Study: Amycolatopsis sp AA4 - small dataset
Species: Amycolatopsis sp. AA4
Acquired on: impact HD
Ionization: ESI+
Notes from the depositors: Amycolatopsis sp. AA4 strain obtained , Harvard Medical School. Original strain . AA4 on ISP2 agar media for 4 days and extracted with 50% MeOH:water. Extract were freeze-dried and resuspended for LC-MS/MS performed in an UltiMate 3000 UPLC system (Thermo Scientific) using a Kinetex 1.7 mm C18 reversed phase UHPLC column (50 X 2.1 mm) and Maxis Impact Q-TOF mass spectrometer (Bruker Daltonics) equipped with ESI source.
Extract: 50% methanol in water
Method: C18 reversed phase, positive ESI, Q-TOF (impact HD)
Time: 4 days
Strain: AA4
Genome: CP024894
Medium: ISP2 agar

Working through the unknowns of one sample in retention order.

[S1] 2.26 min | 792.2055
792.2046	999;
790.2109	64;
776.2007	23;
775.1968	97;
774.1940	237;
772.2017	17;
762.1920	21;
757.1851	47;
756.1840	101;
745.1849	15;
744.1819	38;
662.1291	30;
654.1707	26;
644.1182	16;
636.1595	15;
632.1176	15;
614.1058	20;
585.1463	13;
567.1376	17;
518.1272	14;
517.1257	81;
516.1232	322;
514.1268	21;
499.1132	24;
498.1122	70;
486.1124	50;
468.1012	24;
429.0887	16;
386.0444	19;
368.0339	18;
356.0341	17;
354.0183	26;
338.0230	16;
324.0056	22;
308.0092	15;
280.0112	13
Precursor loses H2O to 774.1940, 2 H2O to 756.1840. Formula: undetermined. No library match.

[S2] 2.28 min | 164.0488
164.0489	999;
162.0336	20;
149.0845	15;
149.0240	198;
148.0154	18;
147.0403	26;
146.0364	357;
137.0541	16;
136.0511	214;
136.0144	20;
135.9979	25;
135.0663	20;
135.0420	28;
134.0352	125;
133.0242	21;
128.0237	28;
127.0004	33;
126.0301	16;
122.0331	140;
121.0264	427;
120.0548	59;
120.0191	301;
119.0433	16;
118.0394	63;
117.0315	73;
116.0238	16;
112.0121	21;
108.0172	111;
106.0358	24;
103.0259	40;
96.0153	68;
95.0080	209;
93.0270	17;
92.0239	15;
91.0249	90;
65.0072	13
Formula: undetermined. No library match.

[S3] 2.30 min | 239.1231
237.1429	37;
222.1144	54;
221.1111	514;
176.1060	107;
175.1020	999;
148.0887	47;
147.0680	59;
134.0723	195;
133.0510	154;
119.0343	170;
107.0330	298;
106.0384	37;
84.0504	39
Precursor loses H2O to 221.1111. Fragments with one fitting formula: 107.0330 C3H7O4+. Formula: undetermined. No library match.

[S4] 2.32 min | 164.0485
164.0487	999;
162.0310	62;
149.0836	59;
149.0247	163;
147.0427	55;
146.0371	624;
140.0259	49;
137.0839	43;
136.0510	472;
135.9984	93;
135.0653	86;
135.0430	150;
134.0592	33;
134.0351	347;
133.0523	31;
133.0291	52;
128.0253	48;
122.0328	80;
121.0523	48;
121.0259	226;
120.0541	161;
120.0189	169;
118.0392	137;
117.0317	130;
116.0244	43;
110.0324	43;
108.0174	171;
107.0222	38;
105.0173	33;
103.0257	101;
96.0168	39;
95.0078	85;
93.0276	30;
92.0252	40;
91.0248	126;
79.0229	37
Precursor loses H2O to 146.0371. Formula: undetermined. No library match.

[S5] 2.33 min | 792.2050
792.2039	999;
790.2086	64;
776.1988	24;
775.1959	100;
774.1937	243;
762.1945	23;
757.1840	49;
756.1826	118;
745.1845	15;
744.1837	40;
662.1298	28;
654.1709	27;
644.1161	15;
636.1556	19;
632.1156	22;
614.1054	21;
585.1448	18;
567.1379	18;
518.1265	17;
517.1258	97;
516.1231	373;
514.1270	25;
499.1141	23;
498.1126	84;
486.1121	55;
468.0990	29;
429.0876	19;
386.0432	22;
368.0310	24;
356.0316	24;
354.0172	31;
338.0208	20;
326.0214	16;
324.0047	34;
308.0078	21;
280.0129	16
Precursor loses H2O to 774.1937, 2 H2O to 756.1826. Formula: undetermined. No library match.

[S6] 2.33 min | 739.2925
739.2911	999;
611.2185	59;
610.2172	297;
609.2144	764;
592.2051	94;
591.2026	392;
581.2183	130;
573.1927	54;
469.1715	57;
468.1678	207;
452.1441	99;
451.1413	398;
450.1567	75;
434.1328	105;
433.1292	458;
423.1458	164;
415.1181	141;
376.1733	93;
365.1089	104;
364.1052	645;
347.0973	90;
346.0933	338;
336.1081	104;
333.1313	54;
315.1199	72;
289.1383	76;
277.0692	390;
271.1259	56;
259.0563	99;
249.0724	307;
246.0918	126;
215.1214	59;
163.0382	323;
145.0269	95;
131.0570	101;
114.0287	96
Formula candidates: C34H47N2O16+ (100% of fragment height). The first would be C34H46N2O16 as [M+H]+. Assuming C34H47N2O16+: peaks explained: 609.2144 C24H37N2O16+, 591.2026 C24H35N2O15+, 581.2183 C23H37N2O15+, 573.1927 C24H33N2O14+, 451.1413 C13H27N2O15+, 433.1292 C13H25N2O14+, 415.1181 C13H23N2O13+, 346.0933 C17H16NO7+, 336.1081 C16H18NO7+, 315.1199 C13H19N2O7+, 289.1383 C12H21N2O6+, 277.0692 C14H13O6+, 259.0563 C9H11N2O7+, 249.0724 C8H13N2O7+, 246.0918 C17H12NO+, 163.0382 C9H7O3+. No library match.

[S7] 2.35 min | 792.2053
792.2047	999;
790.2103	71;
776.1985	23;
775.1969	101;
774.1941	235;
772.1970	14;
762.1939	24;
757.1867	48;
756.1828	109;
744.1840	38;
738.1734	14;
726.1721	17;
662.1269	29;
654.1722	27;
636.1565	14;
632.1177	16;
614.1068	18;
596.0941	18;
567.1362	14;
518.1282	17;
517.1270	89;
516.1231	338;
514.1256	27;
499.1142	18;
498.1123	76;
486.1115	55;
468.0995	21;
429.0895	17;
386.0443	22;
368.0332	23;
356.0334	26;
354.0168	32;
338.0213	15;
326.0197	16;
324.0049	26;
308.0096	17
Precursor loses H2O to 774.1941, 2 H2O to 756.1828. Formula: undetermined. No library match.

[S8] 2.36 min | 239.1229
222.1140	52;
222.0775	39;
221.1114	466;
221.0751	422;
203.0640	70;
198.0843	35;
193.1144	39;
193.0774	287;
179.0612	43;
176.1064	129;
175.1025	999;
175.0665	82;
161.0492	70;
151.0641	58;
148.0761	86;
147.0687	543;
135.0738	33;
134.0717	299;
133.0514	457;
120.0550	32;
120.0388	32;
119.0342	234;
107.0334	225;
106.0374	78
Precursor loses H2O to 221.1114. Fragments with one fitting formula: 107.0334 C3H7O4+. Formula candidates: C12H19N2OS+ (44% of fragment height). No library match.

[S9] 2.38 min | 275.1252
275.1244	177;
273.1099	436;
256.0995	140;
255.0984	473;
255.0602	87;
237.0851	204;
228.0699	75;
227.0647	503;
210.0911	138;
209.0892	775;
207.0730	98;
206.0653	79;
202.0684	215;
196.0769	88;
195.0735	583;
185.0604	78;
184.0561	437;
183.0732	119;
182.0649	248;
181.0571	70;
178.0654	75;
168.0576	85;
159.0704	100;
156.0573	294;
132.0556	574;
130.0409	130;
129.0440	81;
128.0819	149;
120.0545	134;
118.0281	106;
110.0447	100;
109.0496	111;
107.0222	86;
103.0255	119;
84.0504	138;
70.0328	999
Fragments with one fitting formula: 132.0556 C7H6N3+, 129.0440 C8H5N2+. Formula: undetermined. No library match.

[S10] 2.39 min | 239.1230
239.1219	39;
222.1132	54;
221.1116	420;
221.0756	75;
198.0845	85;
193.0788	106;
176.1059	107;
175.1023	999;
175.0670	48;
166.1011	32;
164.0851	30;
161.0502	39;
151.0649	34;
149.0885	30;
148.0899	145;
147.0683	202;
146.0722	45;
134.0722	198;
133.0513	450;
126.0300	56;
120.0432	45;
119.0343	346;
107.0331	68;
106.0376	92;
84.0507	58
Precursor loses H2O to 221.1116. Fragments with one fitting formula: 107.0331 C3H7O4+. Formula: undetermined. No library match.

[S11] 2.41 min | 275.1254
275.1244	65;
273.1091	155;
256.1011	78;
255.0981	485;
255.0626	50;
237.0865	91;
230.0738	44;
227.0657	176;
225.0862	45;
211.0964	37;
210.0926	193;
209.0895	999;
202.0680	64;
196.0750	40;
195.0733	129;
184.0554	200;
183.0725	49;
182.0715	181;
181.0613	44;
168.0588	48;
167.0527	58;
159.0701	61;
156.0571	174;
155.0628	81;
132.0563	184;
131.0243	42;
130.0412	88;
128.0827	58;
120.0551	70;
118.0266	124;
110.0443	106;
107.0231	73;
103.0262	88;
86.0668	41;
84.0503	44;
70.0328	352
Fragments with one fitting formula: 120.0551 C6H6N3+. Formula: undetermined. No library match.

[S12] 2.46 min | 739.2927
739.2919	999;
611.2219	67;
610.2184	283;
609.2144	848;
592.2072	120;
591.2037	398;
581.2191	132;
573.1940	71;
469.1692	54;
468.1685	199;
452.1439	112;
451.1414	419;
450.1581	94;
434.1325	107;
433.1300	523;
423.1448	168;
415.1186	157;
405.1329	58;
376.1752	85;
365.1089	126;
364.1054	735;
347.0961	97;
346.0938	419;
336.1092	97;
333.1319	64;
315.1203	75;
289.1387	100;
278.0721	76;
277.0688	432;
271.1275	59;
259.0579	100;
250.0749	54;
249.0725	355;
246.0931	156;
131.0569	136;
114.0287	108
Formula: undetermined. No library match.

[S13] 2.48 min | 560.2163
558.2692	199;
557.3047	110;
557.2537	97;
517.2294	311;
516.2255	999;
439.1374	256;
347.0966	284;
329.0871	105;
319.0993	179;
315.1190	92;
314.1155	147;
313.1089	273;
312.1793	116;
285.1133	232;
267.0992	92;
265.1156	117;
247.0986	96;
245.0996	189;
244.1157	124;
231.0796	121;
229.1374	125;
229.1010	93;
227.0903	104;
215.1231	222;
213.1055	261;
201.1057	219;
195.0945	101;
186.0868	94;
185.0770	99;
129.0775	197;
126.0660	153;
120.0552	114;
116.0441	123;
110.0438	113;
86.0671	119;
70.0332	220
Precursor loses CO2 to 516.2255. Fragments with one fitting formula: 126.0660 C5H8N3O+, 120.0552 C6H6N3+. Formula: undetermined. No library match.

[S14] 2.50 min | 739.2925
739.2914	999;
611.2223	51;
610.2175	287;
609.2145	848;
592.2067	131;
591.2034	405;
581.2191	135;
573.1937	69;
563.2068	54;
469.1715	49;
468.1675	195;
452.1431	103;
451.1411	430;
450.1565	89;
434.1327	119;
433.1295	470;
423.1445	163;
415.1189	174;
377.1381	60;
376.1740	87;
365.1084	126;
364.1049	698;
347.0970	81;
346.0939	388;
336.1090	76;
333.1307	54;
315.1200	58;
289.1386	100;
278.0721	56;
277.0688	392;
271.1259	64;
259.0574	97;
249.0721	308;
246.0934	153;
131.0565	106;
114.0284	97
Formula: undetermined. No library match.

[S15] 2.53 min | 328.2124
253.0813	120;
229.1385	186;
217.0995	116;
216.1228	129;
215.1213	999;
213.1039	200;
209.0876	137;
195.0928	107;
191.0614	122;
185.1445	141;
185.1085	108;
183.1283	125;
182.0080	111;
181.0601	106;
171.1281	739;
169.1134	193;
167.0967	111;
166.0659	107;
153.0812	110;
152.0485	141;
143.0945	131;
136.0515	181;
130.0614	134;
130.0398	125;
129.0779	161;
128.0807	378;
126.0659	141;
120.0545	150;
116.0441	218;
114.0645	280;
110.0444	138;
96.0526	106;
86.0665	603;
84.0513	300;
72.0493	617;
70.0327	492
Fragments with one fitting formula: 130.0398 C7H4N3+, 126.0659 C5H8N3O+. Formula: undetermined. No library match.

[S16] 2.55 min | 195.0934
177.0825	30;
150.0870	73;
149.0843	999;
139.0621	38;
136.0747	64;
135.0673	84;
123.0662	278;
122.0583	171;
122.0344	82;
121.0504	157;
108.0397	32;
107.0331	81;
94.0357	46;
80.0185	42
Formula: undetermined. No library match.
